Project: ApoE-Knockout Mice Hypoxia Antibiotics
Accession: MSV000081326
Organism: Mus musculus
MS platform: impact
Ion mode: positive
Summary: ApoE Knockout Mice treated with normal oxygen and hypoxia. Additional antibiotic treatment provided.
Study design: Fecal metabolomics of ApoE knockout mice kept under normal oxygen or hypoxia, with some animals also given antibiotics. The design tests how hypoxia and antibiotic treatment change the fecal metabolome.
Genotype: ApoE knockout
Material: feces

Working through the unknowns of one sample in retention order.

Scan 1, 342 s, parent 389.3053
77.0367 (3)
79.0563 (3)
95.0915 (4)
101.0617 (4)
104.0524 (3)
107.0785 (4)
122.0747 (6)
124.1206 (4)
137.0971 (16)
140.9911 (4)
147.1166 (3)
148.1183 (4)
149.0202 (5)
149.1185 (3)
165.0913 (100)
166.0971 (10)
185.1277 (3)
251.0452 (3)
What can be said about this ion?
Ion C25H41O3+, likely [M+H]+ of C25H40O3; structure open. Class: Benzopyrans. This scan alone may not settle the call.
Chance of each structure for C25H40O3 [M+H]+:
36% CC(=O)C(C)CCCC(C)CCCC1(C)CCc2c(C)c(O)c(C)c(C)c2O1
4% CCCCCCCCCCC1(C)CCc2c(C)c(OC(C)=O)c(C)c(C)c2O1
60% something else
Peak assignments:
165.0913 = C10H13O2+
137.0971 = C9H13O+

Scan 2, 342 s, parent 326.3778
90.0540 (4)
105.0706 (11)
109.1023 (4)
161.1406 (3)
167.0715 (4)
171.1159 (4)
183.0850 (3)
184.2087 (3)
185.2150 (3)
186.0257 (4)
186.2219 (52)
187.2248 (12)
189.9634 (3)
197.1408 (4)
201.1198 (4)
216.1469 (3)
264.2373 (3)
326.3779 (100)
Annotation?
[M]+ of C22H48N; a weak lead is Didecyl-dimethylammonium, CCCCCCCCCC[N+](C)(C)CCCCCCCCCC or something close to it. Class: Organonitrogen compounds. This scan alone may not settle the call.
Chance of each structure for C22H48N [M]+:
52% Didecyl-dimethylammonium, CCCCCCCCCC[N+](C)(C)CCCCCCCCCC
4% decyl-dimethyl-(8-methylnonyl)azanium, CCCCCCCCCC[N+](C)(C)CCCCCCCC(C)C
44% something else
Peak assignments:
326.3779 = C22H48N+ precursor
186.2219 = C12H28N+

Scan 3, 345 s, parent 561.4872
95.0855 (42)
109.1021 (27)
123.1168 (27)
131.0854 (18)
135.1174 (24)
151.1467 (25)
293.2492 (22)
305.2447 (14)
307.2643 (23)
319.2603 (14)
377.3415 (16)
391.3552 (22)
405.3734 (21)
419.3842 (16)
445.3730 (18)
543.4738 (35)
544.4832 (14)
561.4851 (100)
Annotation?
Tentative composition C36H65O4+.

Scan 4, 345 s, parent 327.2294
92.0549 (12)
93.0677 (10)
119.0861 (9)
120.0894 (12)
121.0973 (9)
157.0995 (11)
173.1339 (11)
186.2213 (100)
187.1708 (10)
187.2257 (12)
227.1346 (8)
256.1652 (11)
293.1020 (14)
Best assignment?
Tentative composition C20H32NaO2+. This scan alone may not settle the call.

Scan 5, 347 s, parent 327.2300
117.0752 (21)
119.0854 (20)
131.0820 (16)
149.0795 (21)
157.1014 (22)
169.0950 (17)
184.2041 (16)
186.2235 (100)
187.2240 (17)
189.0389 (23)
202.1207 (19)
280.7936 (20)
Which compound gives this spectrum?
Tentative composition C20H32NaO2+. This scan alone may not settle the call.

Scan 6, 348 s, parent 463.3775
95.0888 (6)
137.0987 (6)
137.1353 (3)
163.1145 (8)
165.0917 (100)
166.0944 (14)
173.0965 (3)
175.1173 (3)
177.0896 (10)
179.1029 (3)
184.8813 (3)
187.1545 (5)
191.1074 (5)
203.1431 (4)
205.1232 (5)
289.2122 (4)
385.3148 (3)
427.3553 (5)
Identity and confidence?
Ion C29H51O4+, likely [M+H]+ of C29H50O4; structure open. This scan alone may not settle the call.
Chance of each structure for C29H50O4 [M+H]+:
8% Cc1c(C)c2c(c(C)c1O)CCC(C)(CCCC(C)CCCC(C)(O)CCCC(C)(C)O)O2
7% Cc1c(C)c2c(c(C)c1O)CCC(C)(CCCC(C)CC(O)CC(C)CCCC(C)(C)O)O2
6% Cc1c(C)c2c(c(C)c1O)CC(OO)C(C)(CCCC(C)CCCC(C)CCCC(C)C)O2
3% Cc1c(C)c2c(c(C)c1O)CC(O)C(C)(CCCC(C)CCCC(C)CCCC(C)CO)O2 (in silico)
76% something else
Peak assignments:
427.3553 = C29H47O2+
205.1232 = C13H17O2+
191.1074 = C12H15O2+
165.0917 = C10H13O2+

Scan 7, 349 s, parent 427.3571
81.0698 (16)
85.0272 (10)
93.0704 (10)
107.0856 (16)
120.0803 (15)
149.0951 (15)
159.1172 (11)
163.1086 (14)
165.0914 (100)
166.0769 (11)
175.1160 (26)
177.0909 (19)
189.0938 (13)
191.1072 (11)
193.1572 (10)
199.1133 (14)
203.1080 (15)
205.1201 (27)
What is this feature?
Small ions: 159.1172 C12H15+, 107.0856 C8H11+, 93.0704 C7H9+, 81.0698 C6H9+. Tentative formulas, best first: C29H47O2+ (score 0.49, explains 57%). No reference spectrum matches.

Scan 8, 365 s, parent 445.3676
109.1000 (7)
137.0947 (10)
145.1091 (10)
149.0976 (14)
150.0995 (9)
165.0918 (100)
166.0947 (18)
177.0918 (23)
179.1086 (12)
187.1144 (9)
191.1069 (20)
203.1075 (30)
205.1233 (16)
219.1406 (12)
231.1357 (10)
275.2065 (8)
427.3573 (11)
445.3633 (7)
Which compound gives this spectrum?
Ion formula C29H49O3+; adduct and structure open. This scan alone may not settle the call.
Peak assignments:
445.3633 = C29H49O3+ precursor
427.3573 = C29H47O2+
205.1233 = C13H17O2+
203.1075 = C13H15O2+
191.1069 = C12H15O2+
177.0918 = C11H13O2+
165.0918 = C10H13O2+

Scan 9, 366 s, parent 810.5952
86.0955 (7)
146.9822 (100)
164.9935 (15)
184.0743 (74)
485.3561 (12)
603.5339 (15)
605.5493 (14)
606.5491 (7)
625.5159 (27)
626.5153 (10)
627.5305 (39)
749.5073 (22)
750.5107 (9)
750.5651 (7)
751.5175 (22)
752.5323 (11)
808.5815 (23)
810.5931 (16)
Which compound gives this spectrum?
A weak lead: PC 36:1, C44H86NO8P, [M+Na]+. This scan alone may not settle the call.
Peak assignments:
810.5931 = C44H86NNaO8P+ precursor
606.5491 = C38H72NO4+
164.9935 = C2H7NaO5P+
146.9822 = C2H5NaO4P+
86.0955 = C5H12N+

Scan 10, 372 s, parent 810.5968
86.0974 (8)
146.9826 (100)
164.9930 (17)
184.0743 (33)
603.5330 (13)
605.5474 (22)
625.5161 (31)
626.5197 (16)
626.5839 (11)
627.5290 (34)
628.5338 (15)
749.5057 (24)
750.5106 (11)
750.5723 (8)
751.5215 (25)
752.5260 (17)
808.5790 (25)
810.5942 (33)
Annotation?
Ion formula C46H85NO8P+; adduct and structure open. This scan alone may not settle the call.

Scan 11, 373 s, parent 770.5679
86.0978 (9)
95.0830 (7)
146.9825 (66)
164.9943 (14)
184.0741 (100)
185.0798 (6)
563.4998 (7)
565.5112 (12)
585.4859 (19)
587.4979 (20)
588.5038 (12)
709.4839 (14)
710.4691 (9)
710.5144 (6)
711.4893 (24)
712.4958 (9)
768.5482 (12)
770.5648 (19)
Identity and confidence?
Tentative composition C43H81NO8P+.
Peak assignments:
770.5648 = C43H81NO8P+ precursor
712.4958 = C39H71NO8P+
710.5144 = C40H73NO7P+
585.4859 = C38H65O4+
184.0741 = C5H15NO4P+
164.9943 = C4H6O5P+

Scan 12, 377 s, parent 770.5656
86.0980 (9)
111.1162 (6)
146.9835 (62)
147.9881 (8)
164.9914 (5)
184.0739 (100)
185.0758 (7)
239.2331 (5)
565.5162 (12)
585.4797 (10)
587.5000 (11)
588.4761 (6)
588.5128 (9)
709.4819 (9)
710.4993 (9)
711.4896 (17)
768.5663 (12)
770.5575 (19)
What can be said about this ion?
Tentative composition C43H81NO8P+.
Peak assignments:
184.0739 = C5H15NO4P+
146.9835 = C4H4O4P+
111.1162 = C8H15+

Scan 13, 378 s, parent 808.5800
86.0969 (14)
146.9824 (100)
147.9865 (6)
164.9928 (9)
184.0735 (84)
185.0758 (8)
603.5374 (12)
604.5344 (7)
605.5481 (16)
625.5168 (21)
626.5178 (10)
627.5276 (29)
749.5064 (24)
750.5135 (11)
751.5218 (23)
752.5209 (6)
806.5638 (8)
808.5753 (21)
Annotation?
Ion formula C46H83NO8P+; adduct and structure open.
Peak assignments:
752.5209 = C42H75NO8P+
750.5135 = C42H73NO8P+
605.5481 = C39H73O4+
604.5344 = C38H70NO4+
603.5374 = C39H71O4+
184.0735 = C5H15NO4P+
86.0969 = C5H12N+

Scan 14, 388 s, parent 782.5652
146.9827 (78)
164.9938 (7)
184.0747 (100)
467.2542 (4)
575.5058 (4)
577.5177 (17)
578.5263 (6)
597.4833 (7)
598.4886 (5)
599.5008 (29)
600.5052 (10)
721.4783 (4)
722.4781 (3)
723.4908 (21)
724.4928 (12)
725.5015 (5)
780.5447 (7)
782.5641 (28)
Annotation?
Tentative composition C42H82NNaO8P+.
Peak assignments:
782.5641 = C42H82NNaO8P+ precursor
724.4928 = C38H72NNaO8P+
723.4908 = C39H73NaO8P+
164.9938 = C2H7NaO5P+
146.9827 = C2H5NaO4P+

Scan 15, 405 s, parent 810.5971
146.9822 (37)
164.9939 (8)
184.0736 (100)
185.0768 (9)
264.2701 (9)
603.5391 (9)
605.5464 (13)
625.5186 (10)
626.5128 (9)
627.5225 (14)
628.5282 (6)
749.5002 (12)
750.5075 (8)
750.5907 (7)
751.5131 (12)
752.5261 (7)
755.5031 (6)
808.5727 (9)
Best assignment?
Ion C46H85NO8P+, likely [M+H]+ of C46H84NO8P; structure open. Class: Glycerophospholipids.
Peak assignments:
752.5261 = C42H75NO8P+
603.5391 = C39H71O4+
264.2701 = C18H34N+
184.0736 = C5H15NO4P+

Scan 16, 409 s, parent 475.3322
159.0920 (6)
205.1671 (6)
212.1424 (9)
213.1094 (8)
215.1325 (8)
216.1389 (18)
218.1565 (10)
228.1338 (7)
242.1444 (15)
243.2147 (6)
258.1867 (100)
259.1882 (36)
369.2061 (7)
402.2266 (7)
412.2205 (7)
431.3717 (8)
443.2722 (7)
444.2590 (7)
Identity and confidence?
Tentative composition C31H43N2O2+.
Peak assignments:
258.1867 = C17H24NO+
216.1389 = C14H18NO+
212.1424 = C15H18N+
159.0920 = C10H11N2+

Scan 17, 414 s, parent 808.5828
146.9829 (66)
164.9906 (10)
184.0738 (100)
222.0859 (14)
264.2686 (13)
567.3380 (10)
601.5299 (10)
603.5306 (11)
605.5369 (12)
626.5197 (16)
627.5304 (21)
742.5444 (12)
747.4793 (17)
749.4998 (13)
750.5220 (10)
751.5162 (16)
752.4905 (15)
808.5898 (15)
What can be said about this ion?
Tentative composition C46H83NO8P+. Class: Glycerophospholipids.
Peak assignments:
808.5898 = C46H83NO8P+ precursor
751.5162 = C42H74NO8P+•
750.5220 = C43H75O8P+•
742.5444 = C41H77NO8P+
264.2686 = C18H34N+
184.0738 = C5H15NO4P+

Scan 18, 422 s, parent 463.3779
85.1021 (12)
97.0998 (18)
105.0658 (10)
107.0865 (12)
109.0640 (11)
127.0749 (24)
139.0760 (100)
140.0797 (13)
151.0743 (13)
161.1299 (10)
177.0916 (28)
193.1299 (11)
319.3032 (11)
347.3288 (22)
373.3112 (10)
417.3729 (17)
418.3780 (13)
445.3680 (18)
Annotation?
Ion C29H51O4+, likely [M+H]+ of C29H50O4; structure open.
Chance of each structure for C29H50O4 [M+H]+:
36% Alpha-Tocospiro A, CC(=O)C1(O)C(C)=C(C)C(=O)C12CCC(C)(CCCC(C)CCCC(C)CCCC(C)C)O2
11% CC(=O)C12OC(C)(CCCC(C)CCCC(C)CCCC(C)C)CCC1(O)C(=O)C(C)=C2C
8% CC1=C(CCC(C)(O)CCCC(C)CCCC(C)CCCC(C)C)C(=O)C2(C)OC2(C)C1=O
7% CC1=C(C)C(=O)C2(CCC(C)(O)CCCC(C)CCCC(C)CCCC(C)C)OC2(C)C1=O
5% CCCCCCCCCCCCCCCCC(C)(O)CCC12OC1(C)C(=O)C(C)=C(C)C2=O
33% something else
Peak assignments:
445.3680 = C29H49O3+
417.3729 = C28H49O2+
373.3112 = C25H41O2+
177.0916 = C11H13O2+
139.0760 = C8H11O2+
127.0749 = C7H11O2+
109.0640 = C7H9O+
107.0865 = C8H11+
85.1021 = C6H13+

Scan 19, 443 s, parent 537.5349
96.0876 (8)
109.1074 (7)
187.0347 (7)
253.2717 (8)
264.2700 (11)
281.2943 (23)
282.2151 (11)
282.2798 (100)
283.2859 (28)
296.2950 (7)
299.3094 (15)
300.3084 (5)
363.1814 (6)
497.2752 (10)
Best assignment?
Ion C34H69N2O2+, likely [M+H]+ of C34H68N2O2; structure open. This scan alone may not settle the call.
Chance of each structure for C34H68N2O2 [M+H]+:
45% N-[2-(hexadecanoylamino)ethyl]hexadecanamide, CCCCCCCCCCCCCCCC(=O)NCCNC(=O)CCCCCCCCCCCCCCC
55% something else
Peak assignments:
296.2950 = C19H38NO+
282.2798 = C18H36NO+
281.2943 = C18H37N2+
264.2700 = C18H34N+

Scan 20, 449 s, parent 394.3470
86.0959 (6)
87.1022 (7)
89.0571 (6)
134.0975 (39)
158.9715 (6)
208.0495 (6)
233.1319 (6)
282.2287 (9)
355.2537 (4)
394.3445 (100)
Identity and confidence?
Small ions: 134.0975 C9H12N+, 86.0959 C5H12N+. Tentative formulas, best first: C28H44N+ (score 0.29, explains 33%). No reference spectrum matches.

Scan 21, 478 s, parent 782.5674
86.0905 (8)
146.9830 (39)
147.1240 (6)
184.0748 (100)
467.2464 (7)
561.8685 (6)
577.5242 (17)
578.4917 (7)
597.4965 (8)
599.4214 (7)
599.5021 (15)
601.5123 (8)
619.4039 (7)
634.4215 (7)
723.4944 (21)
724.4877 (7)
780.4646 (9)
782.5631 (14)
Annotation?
Ion C44H81NO8P+, likely [M+H]+ of C44H80NO8P; structure open. Class: Glycerophospholipids.
Peak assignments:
782.5631 = C44H81NO8P+ precursor
724.4877 = C40H71NO8P+
723.4944 = C41H72O8P+
599.5021 = C39H67O4+
578.4917 = C32H69NO5P+
184.0748 = C5H15NO4P+
